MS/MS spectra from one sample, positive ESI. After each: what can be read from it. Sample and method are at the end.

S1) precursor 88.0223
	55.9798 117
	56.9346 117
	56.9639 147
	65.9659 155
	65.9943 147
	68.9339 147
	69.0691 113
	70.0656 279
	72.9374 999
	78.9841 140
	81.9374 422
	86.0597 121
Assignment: Tentative composition C3H6NS+. Some main peaks are unassigned, so the spectrum may be mixed. Observed at 2.4 min.

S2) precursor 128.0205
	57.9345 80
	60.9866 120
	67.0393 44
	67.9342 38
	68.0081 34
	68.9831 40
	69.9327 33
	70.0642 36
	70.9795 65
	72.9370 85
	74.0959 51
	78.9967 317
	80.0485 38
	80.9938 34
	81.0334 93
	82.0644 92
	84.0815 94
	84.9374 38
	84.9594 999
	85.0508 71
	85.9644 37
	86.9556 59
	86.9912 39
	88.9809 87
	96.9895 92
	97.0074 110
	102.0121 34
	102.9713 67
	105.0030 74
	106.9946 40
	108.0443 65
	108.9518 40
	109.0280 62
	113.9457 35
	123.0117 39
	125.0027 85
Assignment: No formula scored well. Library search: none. Observed at 1.9 min.

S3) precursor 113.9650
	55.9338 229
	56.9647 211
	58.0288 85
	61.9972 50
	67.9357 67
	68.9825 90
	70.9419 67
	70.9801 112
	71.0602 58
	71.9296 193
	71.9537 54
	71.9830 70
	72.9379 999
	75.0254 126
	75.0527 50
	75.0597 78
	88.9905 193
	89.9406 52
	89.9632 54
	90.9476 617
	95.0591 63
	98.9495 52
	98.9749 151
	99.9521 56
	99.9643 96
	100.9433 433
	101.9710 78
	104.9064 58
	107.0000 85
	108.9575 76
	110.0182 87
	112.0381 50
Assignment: No formula scored well. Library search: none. Observed at 1.0 min.

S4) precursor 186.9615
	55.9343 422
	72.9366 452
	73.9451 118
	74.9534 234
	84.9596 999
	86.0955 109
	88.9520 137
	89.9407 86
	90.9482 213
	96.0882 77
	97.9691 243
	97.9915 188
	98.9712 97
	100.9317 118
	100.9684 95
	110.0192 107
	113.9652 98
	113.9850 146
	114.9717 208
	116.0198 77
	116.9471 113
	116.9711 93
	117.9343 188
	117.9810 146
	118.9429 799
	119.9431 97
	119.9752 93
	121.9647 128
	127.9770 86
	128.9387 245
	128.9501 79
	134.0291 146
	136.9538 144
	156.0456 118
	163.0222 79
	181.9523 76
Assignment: No formula scored well. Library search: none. Observed at 1.5 min.

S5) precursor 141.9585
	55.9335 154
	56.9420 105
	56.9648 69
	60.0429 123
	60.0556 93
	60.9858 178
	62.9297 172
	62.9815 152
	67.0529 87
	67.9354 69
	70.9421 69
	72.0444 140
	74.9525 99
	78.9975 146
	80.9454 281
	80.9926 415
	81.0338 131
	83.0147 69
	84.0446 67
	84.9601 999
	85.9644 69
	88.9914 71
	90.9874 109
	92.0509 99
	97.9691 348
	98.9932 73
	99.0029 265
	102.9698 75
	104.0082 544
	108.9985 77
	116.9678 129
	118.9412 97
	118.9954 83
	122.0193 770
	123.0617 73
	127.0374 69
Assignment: No formula scored well. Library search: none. Observed at 1.0 min.

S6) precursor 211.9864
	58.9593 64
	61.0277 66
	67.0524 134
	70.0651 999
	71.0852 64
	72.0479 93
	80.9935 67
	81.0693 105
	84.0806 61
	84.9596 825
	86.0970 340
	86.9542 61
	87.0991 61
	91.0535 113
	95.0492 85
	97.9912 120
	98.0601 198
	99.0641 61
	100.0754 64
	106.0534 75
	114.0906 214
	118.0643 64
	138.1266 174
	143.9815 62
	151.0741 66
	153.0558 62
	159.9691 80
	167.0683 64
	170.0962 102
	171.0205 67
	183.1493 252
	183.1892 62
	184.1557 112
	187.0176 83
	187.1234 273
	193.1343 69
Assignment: Fragments with one fitting formula: 61.0277 C2H5O2+. No formula scored well. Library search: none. Observed at 2.3 min.

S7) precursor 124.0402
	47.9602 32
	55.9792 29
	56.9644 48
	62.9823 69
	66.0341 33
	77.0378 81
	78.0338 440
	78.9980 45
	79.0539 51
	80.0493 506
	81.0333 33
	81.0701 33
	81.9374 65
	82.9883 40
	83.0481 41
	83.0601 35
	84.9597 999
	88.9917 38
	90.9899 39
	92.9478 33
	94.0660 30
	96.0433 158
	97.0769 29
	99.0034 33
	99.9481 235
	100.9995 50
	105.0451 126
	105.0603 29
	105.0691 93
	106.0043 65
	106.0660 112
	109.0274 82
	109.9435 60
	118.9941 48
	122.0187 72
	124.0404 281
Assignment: Losses from the precursor: CO to 96.0433, CO2 to 80.0493, CH2O2 to 78.0338. Likely formula C6H5NO2 ([M+H]+, ion C6H6NO2+). Some main peaks are unassigned, so the spectrum may be mixed. Observed at 1.5 min.

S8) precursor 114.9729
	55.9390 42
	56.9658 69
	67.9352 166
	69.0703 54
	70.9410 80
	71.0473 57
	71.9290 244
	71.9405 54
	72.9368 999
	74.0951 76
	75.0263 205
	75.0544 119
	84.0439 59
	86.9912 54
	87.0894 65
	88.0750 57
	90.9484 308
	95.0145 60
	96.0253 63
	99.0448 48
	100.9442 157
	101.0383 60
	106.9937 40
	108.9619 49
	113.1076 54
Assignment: Likely inorganic or metal-containing ion. Estimated probability 0.80. Observed at 1.0 min.

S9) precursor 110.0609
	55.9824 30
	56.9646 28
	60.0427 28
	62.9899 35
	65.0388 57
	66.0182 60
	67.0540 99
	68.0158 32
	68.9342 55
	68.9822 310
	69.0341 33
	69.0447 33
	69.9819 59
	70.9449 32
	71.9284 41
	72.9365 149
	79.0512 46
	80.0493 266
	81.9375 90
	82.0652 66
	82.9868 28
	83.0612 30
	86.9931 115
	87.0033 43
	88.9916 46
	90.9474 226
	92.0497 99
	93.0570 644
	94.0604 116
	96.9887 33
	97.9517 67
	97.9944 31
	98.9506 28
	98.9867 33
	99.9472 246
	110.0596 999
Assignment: Losses from the precursor: H2O to 92.0497, CO to 82.0652, CH2O to 80.0493, HNCO to 67.0540. Likely formula C6H7NO ([M+H]+, ion C6H8NO+). Observed at 1.0 min.

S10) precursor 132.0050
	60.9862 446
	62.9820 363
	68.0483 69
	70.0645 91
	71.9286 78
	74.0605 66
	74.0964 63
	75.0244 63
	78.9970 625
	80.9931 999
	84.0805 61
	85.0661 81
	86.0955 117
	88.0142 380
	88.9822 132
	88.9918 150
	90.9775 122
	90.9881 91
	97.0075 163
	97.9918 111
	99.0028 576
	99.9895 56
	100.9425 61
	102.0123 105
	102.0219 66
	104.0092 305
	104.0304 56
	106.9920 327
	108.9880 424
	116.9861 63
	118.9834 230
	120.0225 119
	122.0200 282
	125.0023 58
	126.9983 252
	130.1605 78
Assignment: Likely metal adduct ion. Estimated probability 0.74. Observed at 0.6 min.

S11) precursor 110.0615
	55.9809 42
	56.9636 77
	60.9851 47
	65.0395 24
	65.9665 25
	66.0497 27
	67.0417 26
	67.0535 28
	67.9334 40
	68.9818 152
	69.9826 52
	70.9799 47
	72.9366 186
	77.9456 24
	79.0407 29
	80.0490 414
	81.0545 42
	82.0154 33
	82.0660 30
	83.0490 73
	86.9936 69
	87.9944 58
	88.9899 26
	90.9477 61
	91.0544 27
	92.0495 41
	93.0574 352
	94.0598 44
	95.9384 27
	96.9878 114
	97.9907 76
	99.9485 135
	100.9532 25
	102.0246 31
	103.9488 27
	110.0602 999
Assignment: Losses from the precursor: HCN to 83.0490, CH2O to 80.0490. Likely formula C6H7NO ([M+H]+, ion C6H8NO+). Observed at 2.0 min.

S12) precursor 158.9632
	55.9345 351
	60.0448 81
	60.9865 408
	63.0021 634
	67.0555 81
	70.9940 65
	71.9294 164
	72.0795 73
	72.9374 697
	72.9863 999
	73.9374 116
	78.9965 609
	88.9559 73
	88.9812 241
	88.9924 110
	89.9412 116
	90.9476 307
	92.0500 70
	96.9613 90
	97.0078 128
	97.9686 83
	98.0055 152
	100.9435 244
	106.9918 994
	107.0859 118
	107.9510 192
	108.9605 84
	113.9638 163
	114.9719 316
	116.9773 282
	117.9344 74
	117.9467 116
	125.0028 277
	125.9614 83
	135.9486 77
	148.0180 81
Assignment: Likely inorganic or metal-containing ion. Estimated probability 0.80. Observed at 0.7 min.

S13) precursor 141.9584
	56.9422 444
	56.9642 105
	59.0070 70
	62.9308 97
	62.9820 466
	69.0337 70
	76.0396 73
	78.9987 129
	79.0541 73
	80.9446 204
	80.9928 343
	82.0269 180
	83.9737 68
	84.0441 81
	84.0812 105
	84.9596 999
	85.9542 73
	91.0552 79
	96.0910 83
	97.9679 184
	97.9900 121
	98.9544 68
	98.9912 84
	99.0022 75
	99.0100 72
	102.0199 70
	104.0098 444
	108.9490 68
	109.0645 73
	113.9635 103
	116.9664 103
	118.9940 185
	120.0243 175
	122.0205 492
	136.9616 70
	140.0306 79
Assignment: Losses from the precursor: CO2 to 97.9679. No formula scored well. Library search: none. Observed at 2.2 min.

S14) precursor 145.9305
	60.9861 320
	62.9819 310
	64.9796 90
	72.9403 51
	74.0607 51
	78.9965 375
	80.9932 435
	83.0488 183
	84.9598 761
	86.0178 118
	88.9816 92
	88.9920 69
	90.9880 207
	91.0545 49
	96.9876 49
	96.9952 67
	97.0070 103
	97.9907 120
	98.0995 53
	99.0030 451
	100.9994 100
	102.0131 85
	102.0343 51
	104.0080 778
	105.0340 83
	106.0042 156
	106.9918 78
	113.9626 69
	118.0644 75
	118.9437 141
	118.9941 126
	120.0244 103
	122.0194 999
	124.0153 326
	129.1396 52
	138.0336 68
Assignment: No formula scored well. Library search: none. Observed at 2.0 min.

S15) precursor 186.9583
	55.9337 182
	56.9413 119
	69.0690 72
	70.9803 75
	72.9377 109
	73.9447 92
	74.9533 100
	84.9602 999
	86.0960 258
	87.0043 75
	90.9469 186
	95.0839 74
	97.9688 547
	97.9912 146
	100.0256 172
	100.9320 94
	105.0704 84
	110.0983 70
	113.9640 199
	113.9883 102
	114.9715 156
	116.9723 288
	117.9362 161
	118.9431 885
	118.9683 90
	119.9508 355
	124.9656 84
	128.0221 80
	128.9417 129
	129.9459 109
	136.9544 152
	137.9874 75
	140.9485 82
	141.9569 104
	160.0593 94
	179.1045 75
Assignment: No formula scored well. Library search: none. Observed at 0.6 min.

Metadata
Organism or sample type: Nocardia
Instrument: maXis
Preparation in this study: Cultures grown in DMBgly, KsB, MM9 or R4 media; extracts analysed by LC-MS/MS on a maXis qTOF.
Sample metadata: medium: MM9; strain: IFM0406
Data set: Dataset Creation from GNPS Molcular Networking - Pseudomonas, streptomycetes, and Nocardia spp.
